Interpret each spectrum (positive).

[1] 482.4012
283.172/100% [C12H27O7+]
133.084/50%
177.110/17%
148.034/13%
239.146/7% [C10H23O6+]
465.374/7% [C25H53O7+ loss of NH3]
148.041/6%
148.047/6%
195.120/5% [C8H19O5+]
148.052/5%
482.395/5% [C25H56NO7+ (precursor)]
148.028/5%
148.022/4%
148.017/4%
130.085/4%
258.782/3%
322.676/3%
362.176/3%
381.381/3%
229.275/3%
376.901/3%
280.299/3%
327.176/3%
331.989/3%
459.089/3%
236.812/3%
329.669/3%
Annotation?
Ion C25H56NO7+, likely [M+NH4]+ of C25H52O7; structure open. Observed at 770 s.
Candidates for C25H52O7 [M+NH4]+, with the chance of each: CCCCCCCCCCCCCOCCOCCOCCOCCOCCOCCO, p=0.24; CCCCCCCCCCCC(C)OCCOCCOCCOCCOCCOCCO (in silico), p=0.08; none of these, p=0.68

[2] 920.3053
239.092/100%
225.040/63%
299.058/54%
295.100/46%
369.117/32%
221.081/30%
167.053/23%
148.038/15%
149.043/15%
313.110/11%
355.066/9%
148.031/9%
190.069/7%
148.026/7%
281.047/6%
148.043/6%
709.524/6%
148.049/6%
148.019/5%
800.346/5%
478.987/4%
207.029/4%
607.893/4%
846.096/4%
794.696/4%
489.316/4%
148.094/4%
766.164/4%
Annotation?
Reads as siloxane background ion. Observed at 782 s.

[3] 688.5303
480.472/100% [C31H62NO2+]
498.483/50% [C31H64NO3+]
284.291/22% [C18H38NO+]
266.281/12% [C18H36N+]
670.536/12%
214.214/11% [C13H28NO+]
148.035/10%
133.084/8%
144.064/6% [C6H10NO3+]
302.301/6% [C18H40NO2+]
148.029/5%
148.047/5%
148.041/5%
148.023/4% [C4H6NO5+]
462.461/4% [C31H60NO+]
503.298/4%
148.053/4%
177.110/4%
148.017/3%
148.059/3%
508.311/3%
593.902/2%
380.275/2%
634.672/2%
350.047/2%
633.300/2%
683.758/2%
592.403/2%
Identity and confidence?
Tentatively alpha-glucuronyl ceramide, CCCCCCCCCCCCCCCC(O)C(COC1OC(C(=O)O)C(O)C(O)C1O)NC(=O)CCCCCCCCCCCCC or a related isomer (C38H73NO9, [M+H]+). Observed at 804 s.

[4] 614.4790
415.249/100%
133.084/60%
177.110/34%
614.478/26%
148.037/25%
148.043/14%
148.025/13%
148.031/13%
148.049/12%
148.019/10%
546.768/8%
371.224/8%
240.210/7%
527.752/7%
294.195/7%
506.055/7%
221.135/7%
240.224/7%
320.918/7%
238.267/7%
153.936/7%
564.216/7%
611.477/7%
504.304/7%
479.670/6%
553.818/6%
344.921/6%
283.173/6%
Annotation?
Fragments with one fitting formula: 148.037 C8H6NO2+, 133.084 C6H13O3+. Possible markers: 133.084 (polyethylene glycol unit). Observed at 819 s.

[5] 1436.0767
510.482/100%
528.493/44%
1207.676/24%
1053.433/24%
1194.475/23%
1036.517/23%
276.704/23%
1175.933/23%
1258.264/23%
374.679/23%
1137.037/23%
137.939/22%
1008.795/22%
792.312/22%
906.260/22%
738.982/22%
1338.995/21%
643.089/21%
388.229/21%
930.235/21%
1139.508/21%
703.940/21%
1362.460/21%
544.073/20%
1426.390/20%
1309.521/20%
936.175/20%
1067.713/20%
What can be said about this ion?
Ion formula probably C78H151N2O20+. This ion alone may not settle the call. Some main peaks are unassigned, so the spectrum may be mixed. Observed at 831 s.

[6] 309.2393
277.213/100% [C18H29O2+ loss of CH4O]
151.110/32% [C10H15O+]
133.100/28% [C10H13+]
309.239/21% [C19H33O3+ (precursor)]
221.903/20%
121.100/20% [C9H13+]
220.904/20%
179.141/19% [C12H19O+]
244.920/17%
161.131/16% [C12H17+]
147.115/16% [C11H15+]
249.109/15%
145.099/15% [C11H13+]
231.099/15%
165.125/15% [C11H17O+]
159.115/14% [C12H15+]
203.104/14%
161.094/14% [C11H13O+]
259.202/13% [C18H27O+ loss of CH6O2]
217.083/12%
125.094/12% [C8H13O+]
135.115/11% [C10H15+]
175.109/11%
143.084/11% [C11H11+]
157.099/11% [C12H13+]
131.084/10% [C10H11+]
163.110/10% [C11H15O+]
243.919/10%
Which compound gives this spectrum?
A weak lead: FA 18:3;O methyl ester, C19H32O3, [M+H]+. Observed at 836 s.

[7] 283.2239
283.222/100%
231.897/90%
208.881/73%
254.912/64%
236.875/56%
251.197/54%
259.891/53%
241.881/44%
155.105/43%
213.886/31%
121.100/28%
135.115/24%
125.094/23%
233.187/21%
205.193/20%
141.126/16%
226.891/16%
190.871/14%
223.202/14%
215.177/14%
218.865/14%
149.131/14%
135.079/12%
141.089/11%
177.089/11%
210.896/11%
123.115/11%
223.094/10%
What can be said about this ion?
Ion formula probably C17H31O3+. Some main peaks are unassigned, so the spectrum may be mixed. Observed at 837 s.

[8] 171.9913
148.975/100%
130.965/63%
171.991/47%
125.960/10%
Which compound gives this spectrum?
Reads as inorganic or metal-containing ion. Observed at 847 s.

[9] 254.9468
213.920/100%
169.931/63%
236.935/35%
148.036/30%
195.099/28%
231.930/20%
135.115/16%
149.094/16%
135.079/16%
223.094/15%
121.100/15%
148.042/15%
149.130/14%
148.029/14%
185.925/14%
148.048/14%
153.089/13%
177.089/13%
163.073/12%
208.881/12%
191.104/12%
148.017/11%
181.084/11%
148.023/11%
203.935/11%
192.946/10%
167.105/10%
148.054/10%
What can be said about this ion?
Probably not a sample metabolite as such: iron adduct ion, FeC4H9NO6S+. Observed at 851 s.

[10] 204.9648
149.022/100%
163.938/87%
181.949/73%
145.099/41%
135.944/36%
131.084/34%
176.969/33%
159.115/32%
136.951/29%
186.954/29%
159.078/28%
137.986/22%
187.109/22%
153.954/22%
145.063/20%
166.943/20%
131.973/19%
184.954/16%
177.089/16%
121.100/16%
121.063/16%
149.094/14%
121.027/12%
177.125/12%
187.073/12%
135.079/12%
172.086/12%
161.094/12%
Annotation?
Reads as inorganic or metal-containing ion. Observed at 855 s.

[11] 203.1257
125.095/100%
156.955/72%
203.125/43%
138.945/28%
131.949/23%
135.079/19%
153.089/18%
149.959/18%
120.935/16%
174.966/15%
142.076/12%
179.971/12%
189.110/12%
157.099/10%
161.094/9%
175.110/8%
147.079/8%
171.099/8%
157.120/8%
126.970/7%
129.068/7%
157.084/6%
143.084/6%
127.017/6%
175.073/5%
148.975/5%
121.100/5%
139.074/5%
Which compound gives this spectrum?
Tentatively Sebacic acid, O=C(O)CCCCCCCCC(=O)O or a related isomer (C10H18O4, [M+H]+). Observed at 858 s.

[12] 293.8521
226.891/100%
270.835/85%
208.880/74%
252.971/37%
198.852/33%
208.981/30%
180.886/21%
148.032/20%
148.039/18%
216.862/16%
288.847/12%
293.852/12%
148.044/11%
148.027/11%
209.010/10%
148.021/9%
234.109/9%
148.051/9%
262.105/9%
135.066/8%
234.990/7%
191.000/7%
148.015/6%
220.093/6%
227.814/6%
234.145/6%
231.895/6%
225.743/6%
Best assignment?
Reads as inorganic or metal-containing ion. Observed at 868 s.

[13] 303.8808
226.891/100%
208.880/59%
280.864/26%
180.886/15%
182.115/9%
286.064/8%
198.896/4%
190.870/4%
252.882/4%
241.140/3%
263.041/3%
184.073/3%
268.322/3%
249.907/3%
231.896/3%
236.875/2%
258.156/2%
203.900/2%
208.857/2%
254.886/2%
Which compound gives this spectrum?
Reads as inorganic or metal-containing ion. Observed at 874 s.

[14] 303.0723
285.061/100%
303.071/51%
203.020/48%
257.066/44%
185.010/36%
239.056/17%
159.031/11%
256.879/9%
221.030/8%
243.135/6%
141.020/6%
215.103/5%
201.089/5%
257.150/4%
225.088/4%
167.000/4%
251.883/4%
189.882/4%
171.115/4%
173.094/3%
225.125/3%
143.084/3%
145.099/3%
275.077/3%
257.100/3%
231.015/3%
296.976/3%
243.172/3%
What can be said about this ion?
Mass differences fit H2O to 285.061, CH2O2 to 257.066, CH2O2 + H2O to 239.056. Observed at 906 s.

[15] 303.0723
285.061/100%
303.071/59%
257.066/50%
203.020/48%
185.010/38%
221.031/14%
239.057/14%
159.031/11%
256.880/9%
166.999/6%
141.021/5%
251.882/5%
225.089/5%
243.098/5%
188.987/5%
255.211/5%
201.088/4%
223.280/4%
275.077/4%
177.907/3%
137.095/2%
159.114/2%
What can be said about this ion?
Mass differences fit H2O to 285.061, CH2O2 to 257.066, CH2O2 + H2O to 239.057. Observed at 955 s.

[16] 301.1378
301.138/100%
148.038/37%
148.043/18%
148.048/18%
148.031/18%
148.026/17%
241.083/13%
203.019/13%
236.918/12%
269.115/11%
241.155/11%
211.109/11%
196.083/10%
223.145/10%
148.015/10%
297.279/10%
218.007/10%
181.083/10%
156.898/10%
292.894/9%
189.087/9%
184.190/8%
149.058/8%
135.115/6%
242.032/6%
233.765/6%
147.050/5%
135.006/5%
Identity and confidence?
Fragments with one fitting formula: 148.048 C7H6N3O+, 135.115 C10H15+. Observed at 964 s.

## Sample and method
Acquired on: Orbitrap Fusion
Preparation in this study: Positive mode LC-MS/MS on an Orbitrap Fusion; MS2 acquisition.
Method: positive mode, MS2, Orbitrap Fusion
Dataset: DOM Interlab-LCMS 2021 - lab20
MassIVE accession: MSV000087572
